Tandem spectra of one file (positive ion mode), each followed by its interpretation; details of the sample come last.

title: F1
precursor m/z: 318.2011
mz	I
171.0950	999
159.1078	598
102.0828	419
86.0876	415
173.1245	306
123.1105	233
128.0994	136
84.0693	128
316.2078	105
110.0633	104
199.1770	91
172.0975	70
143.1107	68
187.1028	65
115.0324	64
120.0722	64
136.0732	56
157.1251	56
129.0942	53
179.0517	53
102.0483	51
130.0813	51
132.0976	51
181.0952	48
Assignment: Best ion formula, uncertain: C14H28N3O5+. This scan alone may not settle the call. Some main peaks are unassigned, so the spectrum may be mixed. Elutes at 217 s.

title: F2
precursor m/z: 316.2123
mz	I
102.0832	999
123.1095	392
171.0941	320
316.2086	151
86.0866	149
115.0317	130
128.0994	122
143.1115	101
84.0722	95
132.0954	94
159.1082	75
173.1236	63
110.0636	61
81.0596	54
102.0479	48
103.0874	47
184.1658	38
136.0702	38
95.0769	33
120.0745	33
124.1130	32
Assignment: Composition C16H30NO5+; not identified further. This scan alone may not settle the call. Some main peaks are unassigned, so the spectrum may be mixed. Elutes at 219 s.

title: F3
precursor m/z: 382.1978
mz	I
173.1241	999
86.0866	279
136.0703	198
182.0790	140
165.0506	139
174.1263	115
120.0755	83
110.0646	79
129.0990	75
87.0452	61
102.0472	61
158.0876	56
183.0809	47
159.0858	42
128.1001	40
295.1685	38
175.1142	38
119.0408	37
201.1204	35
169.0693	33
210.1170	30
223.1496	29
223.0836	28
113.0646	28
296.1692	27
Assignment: Ion C18H28N3O6+, likely [M+H]+ of C18H27N3O6; structure open. Some main peaks are unassigned, so the spectrum may be mixed. Elutes at 219 s.

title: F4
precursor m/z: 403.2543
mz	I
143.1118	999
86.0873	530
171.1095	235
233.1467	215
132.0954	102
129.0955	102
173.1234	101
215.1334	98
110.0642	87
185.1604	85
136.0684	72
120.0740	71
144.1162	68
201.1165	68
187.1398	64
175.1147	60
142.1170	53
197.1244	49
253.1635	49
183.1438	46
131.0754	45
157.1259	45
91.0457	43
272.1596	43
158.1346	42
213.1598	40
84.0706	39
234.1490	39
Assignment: Best ion formula, uncertain: C18H35N4O6+. This scan alone may not settle the call. Some main peaks are unassigned, so the spectrum may be mixed. Elutes at 226 s.

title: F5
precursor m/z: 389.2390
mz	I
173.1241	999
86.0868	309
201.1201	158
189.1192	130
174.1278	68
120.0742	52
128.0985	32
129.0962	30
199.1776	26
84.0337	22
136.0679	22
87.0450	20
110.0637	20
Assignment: Best ion formula, uncertain: C17H33N4O6+. This scan alone may not settle the call. Elutes at 230 s.

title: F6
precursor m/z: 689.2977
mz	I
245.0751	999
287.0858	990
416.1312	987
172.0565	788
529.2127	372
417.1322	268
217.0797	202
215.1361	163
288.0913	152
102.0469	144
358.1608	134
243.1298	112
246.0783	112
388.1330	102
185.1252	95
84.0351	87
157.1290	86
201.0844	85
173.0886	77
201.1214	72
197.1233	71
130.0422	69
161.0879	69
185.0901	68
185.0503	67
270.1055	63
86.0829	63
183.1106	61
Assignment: Ion C28H45N6O14+, likely [M+H]+ of C28H44N6O14; structure open. Elutes at 231 s.

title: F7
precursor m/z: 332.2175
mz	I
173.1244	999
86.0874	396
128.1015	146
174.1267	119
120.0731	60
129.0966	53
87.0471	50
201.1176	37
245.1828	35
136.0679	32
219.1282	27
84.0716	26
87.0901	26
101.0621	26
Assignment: Composition C15H30N3O5+; not identified further. This scan alone may not settle the call. Some main peaks are unassigned, so the spectrum may be mixed. Elutes at 238 s.

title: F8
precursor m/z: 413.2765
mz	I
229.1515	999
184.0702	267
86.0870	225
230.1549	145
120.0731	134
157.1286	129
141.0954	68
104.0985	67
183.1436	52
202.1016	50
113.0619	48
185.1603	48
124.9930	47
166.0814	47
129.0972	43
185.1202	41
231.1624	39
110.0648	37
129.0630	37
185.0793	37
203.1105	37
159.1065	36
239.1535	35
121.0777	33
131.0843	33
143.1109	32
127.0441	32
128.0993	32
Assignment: Composition C20H37N4O5+; not identified further. This scan alone may not settle the call. Elutes at 238 s.

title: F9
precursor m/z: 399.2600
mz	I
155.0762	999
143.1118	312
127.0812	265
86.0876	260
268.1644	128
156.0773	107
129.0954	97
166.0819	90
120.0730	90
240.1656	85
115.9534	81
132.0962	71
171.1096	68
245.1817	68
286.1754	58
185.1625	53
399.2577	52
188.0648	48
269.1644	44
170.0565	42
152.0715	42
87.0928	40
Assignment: Best ion formula, uncertain: C19H35N4O5+. This scan alone may not settle the call. Elutes at 246 s.

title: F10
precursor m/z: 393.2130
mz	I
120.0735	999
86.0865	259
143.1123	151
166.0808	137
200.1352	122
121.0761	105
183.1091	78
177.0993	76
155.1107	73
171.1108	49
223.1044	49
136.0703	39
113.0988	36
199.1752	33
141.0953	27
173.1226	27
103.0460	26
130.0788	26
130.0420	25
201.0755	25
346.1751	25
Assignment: Composition C19H29N4O5+; not identified further. This scan alone may not settle the call. Some main peaks are unassigned, so the spectrum may be mixed. Elutes at 247 s.

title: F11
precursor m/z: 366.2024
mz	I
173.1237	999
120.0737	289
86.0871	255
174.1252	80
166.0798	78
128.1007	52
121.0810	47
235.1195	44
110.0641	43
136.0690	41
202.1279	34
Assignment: Best ion formula, uncertain: C18H28N3O5+. This scan alone may not settle the call. Some main peaks are unassigned, so the spectrum may be mixed. Elutes at 248 s.

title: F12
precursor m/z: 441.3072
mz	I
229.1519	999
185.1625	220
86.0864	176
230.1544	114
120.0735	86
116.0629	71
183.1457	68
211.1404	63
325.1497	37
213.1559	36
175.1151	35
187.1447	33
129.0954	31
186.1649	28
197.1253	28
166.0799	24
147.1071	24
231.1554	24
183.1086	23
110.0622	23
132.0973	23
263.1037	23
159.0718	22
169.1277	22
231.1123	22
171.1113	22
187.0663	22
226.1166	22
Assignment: Ion C22H41N4O5+, likely [M+H]+ of C22H40N4O5; structure open. Some main peaks are unassigned, so the spectrum may be mixed. Elutes at 251 s.

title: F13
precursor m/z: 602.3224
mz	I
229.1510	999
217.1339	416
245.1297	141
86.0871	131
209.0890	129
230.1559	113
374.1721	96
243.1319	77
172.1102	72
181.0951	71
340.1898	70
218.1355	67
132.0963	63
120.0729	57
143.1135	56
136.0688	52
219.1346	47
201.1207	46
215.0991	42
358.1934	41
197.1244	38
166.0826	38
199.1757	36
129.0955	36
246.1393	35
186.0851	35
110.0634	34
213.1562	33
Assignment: Best ion formula, uncertain: C27H48N5O8S+. Elutes at 253 s.

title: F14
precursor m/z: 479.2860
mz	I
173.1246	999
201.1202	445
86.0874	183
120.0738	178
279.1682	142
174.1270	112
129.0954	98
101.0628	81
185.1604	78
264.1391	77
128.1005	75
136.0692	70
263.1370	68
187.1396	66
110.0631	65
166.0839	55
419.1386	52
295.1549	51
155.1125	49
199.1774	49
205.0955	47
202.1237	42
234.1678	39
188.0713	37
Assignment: Best ion formula, uncertain: C24H39N4O6+. Elutes at 258 s.

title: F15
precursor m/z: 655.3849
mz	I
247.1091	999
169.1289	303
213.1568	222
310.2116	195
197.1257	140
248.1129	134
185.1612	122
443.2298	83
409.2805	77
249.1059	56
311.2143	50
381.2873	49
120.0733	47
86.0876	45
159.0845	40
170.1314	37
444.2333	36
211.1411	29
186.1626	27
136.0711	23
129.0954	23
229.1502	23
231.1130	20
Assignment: Best ion formula, uncertain: C31H55N6O7S+. Elutes at 259 s.

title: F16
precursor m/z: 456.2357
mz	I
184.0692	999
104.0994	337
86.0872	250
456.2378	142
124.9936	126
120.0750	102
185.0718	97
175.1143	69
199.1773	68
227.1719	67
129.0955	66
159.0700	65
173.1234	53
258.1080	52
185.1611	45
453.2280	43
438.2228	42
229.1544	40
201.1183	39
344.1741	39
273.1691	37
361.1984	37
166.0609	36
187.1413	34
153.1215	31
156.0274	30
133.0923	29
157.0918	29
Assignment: Composition C19H39NO9P+; not identified further. This scan alone may not settle the call. Elutes at 264 s.

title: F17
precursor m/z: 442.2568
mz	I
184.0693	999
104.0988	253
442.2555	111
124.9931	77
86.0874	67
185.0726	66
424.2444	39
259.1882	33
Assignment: Composition C19H41NO8P+; not identified further. This scan alone may not settle the call. Elutes at 266 s.

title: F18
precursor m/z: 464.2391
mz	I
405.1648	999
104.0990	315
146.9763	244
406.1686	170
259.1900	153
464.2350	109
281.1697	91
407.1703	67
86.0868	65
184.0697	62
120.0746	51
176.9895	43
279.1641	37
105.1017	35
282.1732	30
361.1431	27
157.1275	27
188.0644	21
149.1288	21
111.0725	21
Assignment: A weak lead: LPC 11:0;O, C19H40NO8P, [M+Na]+. This scan alone may not settle the call. Elutes at 266 s.

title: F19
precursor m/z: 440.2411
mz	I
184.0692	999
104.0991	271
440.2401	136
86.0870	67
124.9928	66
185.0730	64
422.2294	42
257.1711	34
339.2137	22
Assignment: Best ion formula, uncertain: C19H39NO8P+. This scan alone may not settle the call. Elutes at 273 s.

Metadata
Organism: Kyphosus vaigiensis
MS platform: maXis
Preparation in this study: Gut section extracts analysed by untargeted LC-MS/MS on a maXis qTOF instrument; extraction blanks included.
Sample metadata: material: gut (foregut or midgut); setting: farmed; treatment: Sargassum diet
Data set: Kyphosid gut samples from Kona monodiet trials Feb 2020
